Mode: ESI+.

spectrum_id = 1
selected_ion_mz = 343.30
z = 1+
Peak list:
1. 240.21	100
Ion formula C19H39N2O3+; adduct and structure open. A better scan would help confirm this. tR 30.9 min. Energy setting: 35.

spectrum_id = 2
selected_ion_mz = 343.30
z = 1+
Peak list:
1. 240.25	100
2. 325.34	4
Ion formula C19H39N2O3+; adduct and structure open. A better scan would help confirm this. tR 30.9 min. Energy setting: 35.

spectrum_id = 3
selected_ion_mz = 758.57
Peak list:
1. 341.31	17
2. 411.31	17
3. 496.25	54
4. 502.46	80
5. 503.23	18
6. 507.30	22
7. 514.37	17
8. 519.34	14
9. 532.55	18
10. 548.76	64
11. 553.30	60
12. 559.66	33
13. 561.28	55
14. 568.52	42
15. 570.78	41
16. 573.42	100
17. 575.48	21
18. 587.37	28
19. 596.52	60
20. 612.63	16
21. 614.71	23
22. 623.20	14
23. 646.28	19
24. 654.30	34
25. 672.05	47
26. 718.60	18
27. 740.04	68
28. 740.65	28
Tentative composition C42H81NO8P+. A better scan would help confirm this. tR 31.0 min. Energy setting: 35.

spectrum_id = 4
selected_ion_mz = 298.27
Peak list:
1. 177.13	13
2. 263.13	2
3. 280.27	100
Tentative composition C18H36NO2+. tR 31.1 min. Energy setting: 35.
Possible structures for C18H35NO2 [M+H]+ (probability): Cassine, CC(=O)CCCCCCCCCCC1CCC(O)C(C)N1: 0.17; other: 0.83

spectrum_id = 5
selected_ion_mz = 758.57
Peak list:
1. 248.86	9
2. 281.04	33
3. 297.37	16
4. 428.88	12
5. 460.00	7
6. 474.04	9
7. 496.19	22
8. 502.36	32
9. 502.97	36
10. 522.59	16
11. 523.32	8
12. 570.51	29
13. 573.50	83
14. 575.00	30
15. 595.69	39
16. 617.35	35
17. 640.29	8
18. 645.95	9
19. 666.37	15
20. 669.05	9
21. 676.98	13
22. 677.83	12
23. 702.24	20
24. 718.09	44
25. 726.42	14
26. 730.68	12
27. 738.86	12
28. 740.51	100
Tentative composition C42H81NO8P+. tR 31.8 min. Energy setting: 35.

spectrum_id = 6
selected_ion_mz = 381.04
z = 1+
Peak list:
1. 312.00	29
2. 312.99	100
Reads as inorganic or metal-containing ion. A better scan would help confirm this. tR 32.6 min. Energy setting: 35.

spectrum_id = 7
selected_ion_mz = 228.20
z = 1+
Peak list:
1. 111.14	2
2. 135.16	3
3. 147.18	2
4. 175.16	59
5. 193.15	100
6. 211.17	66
Ion formula C13H26NO2+; adduct and structure open. tR 33.0 min. Energy setting: 35.

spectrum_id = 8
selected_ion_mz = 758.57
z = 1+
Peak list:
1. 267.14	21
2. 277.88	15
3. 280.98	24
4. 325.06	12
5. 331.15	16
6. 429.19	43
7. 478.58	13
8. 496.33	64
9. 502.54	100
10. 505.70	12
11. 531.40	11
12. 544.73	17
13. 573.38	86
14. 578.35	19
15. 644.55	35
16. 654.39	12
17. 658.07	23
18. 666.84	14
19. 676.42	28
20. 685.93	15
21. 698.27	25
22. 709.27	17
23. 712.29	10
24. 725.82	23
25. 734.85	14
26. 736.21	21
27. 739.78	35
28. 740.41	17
Tentative composition C42H81NO8P+. A better scan would help confirm this. tR 33.4 min. Energy setting: 35.

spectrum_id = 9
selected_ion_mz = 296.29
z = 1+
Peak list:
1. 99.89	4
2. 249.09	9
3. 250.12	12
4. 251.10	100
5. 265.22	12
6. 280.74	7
Ion formula C19H38NO+; adduct and structure open. A better scan would help confirm this. tR 34.2 min. Energy setting: 35.

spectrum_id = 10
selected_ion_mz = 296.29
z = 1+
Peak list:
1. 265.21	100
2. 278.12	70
Ion formula C19H38NO+; adduct and structure open. A better scan would help confirm this. tR 34.2 min. Energy setting: 35.

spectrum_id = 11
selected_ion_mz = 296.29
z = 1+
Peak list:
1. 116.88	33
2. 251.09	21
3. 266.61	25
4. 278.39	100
Ion formula C19H38NO+; adduct and structure open. A better scan would help confirm this. tR 34.3 min. Energy setting: 35.

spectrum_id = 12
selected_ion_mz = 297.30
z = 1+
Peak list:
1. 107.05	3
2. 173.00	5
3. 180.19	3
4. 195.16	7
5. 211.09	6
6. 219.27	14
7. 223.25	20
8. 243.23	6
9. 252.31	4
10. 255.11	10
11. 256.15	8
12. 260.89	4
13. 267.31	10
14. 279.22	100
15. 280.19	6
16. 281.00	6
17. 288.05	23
Ion formula C19H38NO+; adduct and structure open. The selected precursor is its M+1 isotope peak. tR 34.3 min. Energy setting: 35.

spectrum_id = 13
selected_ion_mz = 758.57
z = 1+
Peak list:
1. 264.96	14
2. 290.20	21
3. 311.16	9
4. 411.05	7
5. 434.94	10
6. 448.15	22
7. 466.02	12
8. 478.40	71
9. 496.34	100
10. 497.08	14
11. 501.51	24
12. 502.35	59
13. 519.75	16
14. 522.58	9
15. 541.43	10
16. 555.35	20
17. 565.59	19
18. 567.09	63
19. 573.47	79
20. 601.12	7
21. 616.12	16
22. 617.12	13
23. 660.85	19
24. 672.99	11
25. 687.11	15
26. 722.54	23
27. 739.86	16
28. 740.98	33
Tentative composition C42H81NO8P+. A better scan would help confirm this. tR 35.1 min. Energy setting: 35.

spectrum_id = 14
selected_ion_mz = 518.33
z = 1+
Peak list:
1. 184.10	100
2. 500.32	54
Tentative composition C26H49NO7P+. A better scan would help confirm this. tR 35.9 min. Energy setting: 35.

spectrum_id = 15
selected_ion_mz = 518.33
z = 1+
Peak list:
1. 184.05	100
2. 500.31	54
Tentative composition C26H49NO7P+. A better scan would help confirm this. tR 35.9 min. Energy setting: 35.

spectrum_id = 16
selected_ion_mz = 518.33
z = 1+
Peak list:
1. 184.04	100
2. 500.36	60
A weak lead: LPC 18:3, C26H48NO7P, [M+H]+. A better scan would help confirm this. tR 36.0 min. Energy setting: 35.

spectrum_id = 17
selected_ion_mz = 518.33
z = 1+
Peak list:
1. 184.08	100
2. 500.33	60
Ion formula C26H49NO7P+; adduct and structure open. A better scan would help confirm this. tR 36.0 min. Energy setting: 35.

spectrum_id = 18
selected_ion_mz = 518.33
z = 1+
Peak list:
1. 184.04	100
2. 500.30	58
Tentative composition C26H49NO7P+. A better scan would help confirm this. tR 36.0 min. Energy setting: 35.

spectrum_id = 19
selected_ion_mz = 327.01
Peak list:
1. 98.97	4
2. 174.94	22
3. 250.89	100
Reads as inorganic or metal-containing ion. tR 36.3 min. Energy setting: 35.

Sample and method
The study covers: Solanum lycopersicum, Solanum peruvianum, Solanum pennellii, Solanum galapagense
MS platform: LTQ-FT (Thermo Fisher Scientific)
Sample metadata: organism: Solanum habrochaites; cultivar: LA1777; tissue: fruit
Project: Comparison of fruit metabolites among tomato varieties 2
